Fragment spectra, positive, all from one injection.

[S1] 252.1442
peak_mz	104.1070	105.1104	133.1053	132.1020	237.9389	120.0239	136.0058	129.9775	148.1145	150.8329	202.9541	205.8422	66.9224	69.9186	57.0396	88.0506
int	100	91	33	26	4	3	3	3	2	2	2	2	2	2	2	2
ion	C5H14NO+	-	-	C6H14NO2+	-	-	-	-	-	-	-	-	-	-	-	-
ID: Tentative composition C10H22NO6+. A better scan would help confirm this. It comes off at 24.5 min.
Candidates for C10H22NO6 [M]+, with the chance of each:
C[N+](C)(C)CCOC(=O)C(O)C(O)C(O)CO (in silico) 13%
not listed 87%

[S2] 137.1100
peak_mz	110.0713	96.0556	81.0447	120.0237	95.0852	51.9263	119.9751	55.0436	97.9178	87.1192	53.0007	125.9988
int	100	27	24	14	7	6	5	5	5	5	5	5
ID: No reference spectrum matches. No formula scored well. It comes off at 29.9 min.

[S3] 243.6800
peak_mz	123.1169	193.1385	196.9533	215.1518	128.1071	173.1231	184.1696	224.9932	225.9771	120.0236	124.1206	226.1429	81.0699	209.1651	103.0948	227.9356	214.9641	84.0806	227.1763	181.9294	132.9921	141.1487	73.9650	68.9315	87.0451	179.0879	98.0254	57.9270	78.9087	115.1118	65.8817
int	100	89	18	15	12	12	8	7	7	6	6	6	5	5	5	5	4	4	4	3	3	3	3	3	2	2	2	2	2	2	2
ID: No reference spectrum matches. No formula scored well. It comes off at 16.6 min.

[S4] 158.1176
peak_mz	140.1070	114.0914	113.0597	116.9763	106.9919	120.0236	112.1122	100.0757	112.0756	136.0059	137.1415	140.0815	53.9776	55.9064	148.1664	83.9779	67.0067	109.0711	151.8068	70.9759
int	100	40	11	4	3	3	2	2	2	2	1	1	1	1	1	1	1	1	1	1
ion	C8H14NO+ (loss of H2O)	C6H12NO+ (loss of C2H4O)	C6H9O2+ (loss of C2H7N)	-	-	-	-	-	-	-	-	-	-	-	-	-	-	-	-	-
ID: C8H16NO2+; most likely C8H15NO2 as [M+H]+. No structure assigned. It comes off at 27.3 min.

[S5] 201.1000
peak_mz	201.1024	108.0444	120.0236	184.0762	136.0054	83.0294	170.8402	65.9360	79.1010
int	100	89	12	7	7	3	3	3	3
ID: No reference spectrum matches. Ranked ion formulas (unconfirmed): C5H18N2O4P+ 0.12. It comes off at 23.1 min.

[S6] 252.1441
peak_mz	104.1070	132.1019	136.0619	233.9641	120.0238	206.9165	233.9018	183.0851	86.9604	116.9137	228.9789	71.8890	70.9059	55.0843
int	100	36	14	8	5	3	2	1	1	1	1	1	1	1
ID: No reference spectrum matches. Ranked ion formulas (unconfirmed): C10H22NO6+ 0.64. Small ions: 104.1070 C5H14NO+. It comes off at 16.5 min.

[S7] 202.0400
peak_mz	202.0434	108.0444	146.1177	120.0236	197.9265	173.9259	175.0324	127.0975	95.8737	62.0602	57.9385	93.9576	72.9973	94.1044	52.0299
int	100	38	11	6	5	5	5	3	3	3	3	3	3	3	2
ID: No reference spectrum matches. No formula scored well. Small ions: 62.0602 C2H8NO+. It comes off at 21.6 min.

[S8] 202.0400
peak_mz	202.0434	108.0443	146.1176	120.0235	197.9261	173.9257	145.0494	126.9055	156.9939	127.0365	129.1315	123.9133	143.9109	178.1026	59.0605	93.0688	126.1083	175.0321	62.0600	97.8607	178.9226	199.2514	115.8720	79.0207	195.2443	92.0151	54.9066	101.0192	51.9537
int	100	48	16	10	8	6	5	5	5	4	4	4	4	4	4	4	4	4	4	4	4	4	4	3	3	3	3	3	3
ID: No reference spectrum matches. No formula scored well. Small ions: 59.0605 C2H7N2+. It comes off at 22.7 min.

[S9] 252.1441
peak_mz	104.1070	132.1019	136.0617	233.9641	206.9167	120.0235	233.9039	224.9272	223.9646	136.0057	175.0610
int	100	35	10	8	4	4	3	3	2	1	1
ion	C5H14NO+	C6H14NO2+	-	-	-	-	-	-	-	-	-
ID: C10H22NO6+; most likely C10H22NO6 as [M]+. No structure assigned. It comes off at 17.7 min.
Candidates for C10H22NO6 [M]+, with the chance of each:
C[N+](C)(C)CCOC(=O)C(O)C(O)C(O)CO (in silico) 20%
not listed 80%

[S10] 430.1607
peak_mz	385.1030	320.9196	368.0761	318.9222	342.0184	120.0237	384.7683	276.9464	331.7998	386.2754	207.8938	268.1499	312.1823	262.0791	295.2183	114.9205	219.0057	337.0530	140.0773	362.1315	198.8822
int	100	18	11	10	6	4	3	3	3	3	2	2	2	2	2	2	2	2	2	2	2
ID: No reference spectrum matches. Ranked ion formulas (unconfirmed): C22H28N3O2S2+ 0.11. Mass differences fit C2H7N to 385.1030. It comes off at 22.7 min.

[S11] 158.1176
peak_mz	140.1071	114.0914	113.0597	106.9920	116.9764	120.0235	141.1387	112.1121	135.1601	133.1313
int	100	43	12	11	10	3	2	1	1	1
ion	C8H14NO+ (loss of H2O)	C6H12NO+ (loss of C2H4O)	C6H9O2+ (loss of C2H7N)	-	-	-	-	-	-	-
ID: C8H16NO2+; most likely C8H15NO2 as [M+H]+. No structure assigned. It comes off at 18.5 min.

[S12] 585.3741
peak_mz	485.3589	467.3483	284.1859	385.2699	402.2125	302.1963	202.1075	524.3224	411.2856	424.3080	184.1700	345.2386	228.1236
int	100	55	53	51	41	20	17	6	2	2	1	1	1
ion	C26H49N2O6+	C26H47N2O5+	C15H26NO4+	C20H37N2O5+	C19H32NO8+	C15H28NO5+	C9H16NO4+	C28H46NO8+ (loss of C2H7NO)	-	-	-	-	-
ID: Tentative composition C30H53N2O9+. It comes off at 22.9 min.

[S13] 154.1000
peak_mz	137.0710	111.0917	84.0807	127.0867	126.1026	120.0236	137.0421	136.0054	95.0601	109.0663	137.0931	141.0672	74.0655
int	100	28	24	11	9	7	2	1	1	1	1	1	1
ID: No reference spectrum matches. No formula scored well. It comes off at 15.1 min.

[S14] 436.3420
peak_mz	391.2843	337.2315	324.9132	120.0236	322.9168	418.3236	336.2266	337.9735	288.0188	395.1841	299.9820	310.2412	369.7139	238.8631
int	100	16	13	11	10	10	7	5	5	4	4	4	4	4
ion	C24H39O4+ (loss of C2H7N)	-	-	-	-	-	-	-	-	-	-	-	-	-
ID: Tentative composition C26H46NO4+. It comes off at 26.2 min.

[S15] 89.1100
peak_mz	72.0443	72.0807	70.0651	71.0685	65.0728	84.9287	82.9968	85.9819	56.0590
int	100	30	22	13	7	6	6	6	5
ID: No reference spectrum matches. No formula scored well. It comes off at 14.1 min.

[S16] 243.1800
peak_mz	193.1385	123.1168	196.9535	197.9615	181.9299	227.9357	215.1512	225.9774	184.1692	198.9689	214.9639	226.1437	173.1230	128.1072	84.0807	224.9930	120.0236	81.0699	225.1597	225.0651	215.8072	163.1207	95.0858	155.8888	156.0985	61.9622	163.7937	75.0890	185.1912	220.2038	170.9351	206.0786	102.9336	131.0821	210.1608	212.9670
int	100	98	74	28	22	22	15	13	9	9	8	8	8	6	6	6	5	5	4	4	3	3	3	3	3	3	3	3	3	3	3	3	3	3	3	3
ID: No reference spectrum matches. No formula scored well. Small ions: 84.0807 C5H10N+. It comes off at 16.6 min.

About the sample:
Source given for the study: environmental samples
MS platform: LTQ Orbitrap Velos Pro
Preparation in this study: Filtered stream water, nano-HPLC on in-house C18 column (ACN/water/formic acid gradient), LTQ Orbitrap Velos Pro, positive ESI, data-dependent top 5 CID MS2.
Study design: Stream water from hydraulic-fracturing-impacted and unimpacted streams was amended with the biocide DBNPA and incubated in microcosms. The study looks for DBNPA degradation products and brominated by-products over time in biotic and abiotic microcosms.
Treatment: DBNPA biocide
Time: day 28
Setting: Alex Branch stream
Microcosm type: biotic
Material: stream water
Health: hydraulic fracturing impacted
Study: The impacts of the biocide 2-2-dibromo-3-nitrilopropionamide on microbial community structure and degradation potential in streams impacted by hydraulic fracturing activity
Tags: DBNPA, small molecule, bromine, stream water, fracking, metabolite
